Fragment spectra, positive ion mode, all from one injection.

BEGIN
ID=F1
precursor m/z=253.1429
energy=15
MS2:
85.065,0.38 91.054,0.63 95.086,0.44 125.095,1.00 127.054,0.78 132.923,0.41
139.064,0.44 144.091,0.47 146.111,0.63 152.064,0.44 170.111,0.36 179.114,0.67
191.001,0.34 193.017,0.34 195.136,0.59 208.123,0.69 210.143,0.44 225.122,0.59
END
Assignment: Tentative composition C14H21O4+. This spectrum alone may not be enough to confirm it. Some main peaks are unassigned, so the spectrum may be mixed. Retention time: 29.1 min.

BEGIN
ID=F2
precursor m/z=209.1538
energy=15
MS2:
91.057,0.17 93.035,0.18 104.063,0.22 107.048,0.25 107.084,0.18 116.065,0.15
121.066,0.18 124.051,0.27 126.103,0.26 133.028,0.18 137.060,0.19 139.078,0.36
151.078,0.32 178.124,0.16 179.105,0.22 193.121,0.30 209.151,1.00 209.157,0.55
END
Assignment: Tentative composition C13H21O2+. This scan alone may not settle the call. Retention time: 29.1 min.

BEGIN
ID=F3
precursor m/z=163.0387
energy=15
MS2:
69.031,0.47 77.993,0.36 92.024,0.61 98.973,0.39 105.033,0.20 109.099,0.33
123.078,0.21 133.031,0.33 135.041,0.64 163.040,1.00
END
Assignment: Tentative composition C9H7O3+. Retention time: 29.1 min.

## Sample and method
MS platform: Waters SYNAPT G2-S
